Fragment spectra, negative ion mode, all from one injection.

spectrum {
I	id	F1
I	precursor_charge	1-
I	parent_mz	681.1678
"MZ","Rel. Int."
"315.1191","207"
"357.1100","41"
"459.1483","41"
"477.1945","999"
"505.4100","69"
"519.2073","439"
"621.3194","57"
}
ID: Ion formula probably C30H33O18-. A better scan would help confirm this. RT = 39.3 min Energy setting: 35.

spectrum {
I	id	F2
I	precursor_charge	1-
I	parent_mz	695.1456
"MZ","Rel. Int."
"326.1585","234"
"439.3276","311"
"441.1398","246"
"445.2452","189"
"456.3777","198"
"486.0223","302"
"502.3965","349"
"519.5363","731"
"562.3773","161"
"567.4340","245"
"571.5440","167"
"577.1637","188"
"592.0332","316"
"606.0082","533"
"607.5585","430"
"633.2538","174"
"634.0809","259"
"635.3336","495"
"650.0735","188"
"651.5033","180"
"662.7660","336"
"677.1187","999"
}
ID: Ion formula probably C30H31O19-. Some main peaks are unassigned, so the spectrum may be mixed. RT = 38.9 min Energy setting: 35.

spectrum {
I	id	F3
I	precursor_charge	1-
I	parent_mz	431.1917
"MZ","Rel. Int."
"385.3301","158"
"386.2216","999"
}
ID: Ion formula probably C20H31O10-. A better scan would help confirm this. Some main peaks are unassigned, so the spectrum may be mixed. RT = 38.7 min Energy setting: 35.

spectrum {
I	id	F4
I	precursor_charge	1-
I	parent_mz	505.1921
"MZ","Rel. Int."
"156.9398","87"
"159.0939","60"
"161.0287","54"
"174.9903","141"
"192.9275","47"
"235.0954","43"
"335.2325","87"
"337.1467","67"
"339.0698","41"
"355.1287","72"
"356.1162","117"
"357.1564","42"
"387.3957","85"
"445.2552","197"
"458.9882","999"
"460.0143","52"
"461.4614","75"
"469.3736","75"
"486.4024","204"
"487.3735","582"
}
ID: Ion formula probably C22H33O13-. A better scan would help confirm this. Some main peaks are unassigned, so the spectrum may be mixed. RT = 39.3 min Energy setting: 35.

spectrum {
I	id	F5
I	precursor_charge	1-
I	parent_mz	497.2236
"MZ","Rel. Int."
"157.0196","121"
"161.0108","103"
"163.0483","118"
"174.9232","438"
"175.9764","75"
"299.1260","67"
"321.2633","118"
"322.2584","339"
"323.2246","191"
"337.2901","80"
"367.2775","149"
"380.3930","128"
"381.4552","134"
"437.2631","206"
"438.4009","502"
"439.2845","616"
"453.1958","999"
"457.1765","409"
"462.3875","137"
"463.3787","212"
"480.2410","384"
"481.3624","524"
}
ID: Ion formula probably C21H37O13-. Some main peaks are unassigned, so the spectrum may be mixed. RT = 38.6 min Energy setting: 35.

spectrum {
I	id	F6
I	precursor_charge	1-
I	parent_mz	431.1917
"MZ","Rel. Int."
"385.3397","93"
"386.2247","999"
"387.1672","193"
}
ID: Ion formula probably C20H31O10-. A better scan would help confirm this. Some main peaks are unassigned, so the spectrum may be mixed. RT = 39.0 min Energy setting: 35.

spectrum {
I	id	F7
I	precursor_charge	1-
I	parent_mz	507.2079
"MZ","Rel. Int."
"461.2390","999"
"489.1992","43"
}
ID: Ion formula probably C22H35O13-. A better scan would help confirm this. Some main peaks are unassigned, so the spectrum may be mixed. RT = 39.1 min Energy setting: 35.

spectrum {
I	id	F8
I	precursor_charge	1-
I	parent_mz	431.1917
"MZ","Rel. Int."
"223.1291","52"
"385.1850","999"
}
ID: Ion formula probably C20H31O10-. RT = 38.6 min Energy setting: 35.

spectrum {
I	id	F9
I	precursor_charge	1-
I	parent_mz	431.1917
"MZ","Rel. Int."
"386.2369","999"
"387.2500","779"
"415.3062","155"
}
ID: Ion formula probably C20H31O10-. A better scan would help confirm this. Some main peaks are unassigned, so the spectrum may be mixed. RT = 39.0 min Energy setting: 35.

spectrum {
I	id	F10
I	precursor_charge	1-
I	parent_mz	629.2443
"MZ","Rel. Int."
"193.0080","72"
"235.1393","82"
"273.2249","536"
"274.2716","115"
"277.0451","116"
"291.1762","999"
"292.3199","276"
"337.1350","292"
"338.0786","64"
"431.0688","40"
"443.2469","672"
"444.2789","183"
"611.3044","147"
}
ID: Formula candidates: C37H36F3N2O2S-, score 0.47. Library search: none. RT = 39.0 min Energy setting: 35.

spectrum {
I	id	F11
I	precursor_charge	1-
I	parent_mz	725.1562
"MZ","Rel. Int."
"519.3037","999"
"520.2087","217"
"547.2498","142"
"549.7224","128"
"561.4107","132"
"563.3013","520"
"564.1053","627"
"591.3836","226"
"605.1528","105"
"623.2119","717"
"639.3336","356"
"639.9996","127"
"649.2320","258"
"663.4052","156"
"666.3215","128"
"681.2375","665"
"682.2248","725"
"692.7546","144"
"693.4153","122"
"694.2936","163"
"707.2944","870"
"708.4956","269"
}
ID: Ion formula probably C31H33O20-. Some main peaks are unassigned, so the spectrum may be mixed. RT = 39.2 min Energy setting: 35.

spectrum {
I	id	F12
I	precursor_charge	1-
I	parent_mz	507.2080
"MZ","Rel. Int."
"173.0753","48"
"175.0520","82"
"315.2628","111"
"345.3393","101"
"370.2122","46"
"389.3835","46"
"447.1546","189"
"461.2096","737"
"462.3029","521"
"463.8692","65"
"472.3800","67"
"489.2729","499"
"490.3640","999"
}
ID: Ion formula probably C22H35O13-. Some main peaks are unassigned, so the spectrum may be mixed. RT = 39.2 min Energy setting: 35.

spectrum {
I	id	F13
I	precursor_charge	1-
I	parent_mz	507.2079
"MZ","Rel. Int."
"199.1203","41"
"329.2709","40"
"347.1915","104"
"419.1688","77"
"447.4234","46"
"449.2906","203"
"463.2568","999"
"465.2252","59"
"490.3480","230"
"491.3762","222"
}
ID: Ion formula probably C22H35O13-. A better scan would help confirm this. Some main peaks are unassigned, so the spectrum may be mixed. RT = 39.1 min Energy setting: 35.

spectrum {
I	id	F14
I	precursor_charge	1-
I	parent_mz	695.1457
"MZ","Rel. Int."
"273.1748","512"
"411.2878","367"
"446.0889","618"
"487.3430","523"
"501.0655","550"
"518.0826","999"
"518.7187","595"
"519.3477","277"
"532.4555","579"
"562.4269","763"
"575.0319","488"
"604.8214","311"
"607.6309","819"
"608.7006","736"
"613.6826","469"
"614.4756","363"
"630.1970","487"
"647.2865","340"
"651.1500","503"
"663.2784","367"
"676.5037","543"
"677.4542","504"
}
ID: Ion formula probably C30H31O19-. Some main peaks are unassigned, so the spectrum may be mixed. RT = 38.8 min Energy setting: 35.

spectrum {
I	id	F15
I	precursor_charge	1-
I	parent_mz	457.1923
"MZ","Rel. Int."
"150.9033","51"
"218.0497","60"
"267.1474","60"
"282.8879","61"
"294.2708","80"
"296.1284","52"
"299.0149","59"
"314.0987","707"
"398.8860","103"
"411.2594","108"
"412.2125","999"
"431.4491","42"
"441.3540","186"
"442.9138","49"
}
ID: Ion formula probably C18H33O13-. Another ion of the same compound would help confirm this. Some main peaks are unassigned, so the spectrum may be mixed. RT = 38.6 min Energy setting: 35.

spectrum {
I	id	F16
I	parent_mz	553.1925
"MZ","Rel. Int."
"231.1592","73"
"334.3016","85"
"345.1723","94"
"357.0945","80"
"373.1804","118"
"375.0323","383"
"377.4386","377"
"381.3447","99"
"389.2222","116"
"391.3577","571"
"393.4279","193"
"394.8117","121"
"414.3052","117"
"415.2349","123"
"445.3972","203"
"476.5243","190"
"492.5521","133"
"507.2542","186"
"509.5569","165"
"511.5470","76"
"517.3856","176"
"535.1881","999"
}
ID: Ion formula probably C26H33O13-. Some main peaks are unassigned, so the spectrum may be mixed. RT = 39.6 min Energy setting: 35.

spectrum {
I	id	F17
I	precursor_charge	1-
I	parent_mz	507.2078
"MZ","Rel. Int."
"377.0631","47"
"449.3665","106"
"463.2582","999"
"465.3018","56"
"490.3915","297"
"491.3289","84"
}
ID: Ion formula probably C22H35O13-. A better scan would help confirm this. Some main peaks are unassigned, so the spectrum may be mixed. RT = 39.1 min Energy setting: 35.

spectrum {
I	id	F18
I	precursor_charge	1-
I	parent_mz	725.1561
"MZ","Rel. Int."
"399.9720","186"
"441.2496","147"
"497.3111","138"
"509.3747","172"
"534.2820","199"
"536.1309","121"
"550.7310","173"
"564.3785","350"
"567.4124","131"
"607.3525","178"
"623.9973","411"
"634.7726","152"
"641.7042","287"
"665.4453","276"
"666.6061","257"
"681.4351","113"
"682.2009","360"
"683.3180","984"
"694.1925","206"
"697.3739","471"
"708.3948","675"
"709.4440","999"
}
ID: Ion formula probably C31H33O20-. A better scan would help confirm this. Some main peaks are unassigned, so the spectrum may be mixed. RT = 39.3 min Energy setting: 35.

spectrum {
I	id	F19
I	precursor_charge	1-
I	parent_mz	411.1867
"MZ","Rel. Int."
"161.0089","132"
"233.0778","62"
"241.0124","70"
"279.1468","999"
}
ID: Ion formula probably C17H31O11-. A better scan would help confirm this. RT = 38.6 min Energy setting: 35.

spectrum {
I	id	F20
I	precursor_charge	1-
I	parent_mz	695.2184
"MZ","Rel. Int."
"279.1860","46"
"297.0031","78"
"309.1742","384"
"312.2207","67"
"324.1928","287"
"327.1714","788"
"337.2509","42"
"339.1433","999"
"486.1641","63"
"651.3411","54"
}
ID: Formula candidates: C26H40N4O16P-, score 0.14. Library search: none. RT = 39.3 min Energy setting: 35.

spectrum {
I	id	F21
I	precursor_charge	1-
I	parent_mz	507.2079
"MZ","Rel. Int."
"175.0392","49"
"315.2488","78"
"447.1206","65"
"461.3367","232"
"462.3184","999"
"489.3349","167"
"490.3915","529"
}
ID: Ion formula probably C22H35O13-. A better scan would help confirm this. Some main peaks are unassigned, so the spectrum may be mixed. RT = 39.3 min Energy setting: 35.

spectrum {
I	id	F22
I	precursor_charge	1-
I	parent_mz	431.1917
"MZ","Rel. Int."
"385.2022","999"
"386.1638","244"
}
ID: Ion formula probably C20H31O10-. A better scan would help confirm this. Some main peaks are unassigned, so the spectrum may be mixed. RT = 38.7 min Energy setting: 35.

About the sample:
Listed for the study as a whole: Petroselinum crispum, blank sample
Instrument: LTQ-FT (Thermo Fisher Scientific)
Sample metadata: organism: Petroselinum crispum; treatment: cultivation shelf grown; cultivar: Paramount; tissue: shoot
Data set: LC-MS analysis of parsley
Accession: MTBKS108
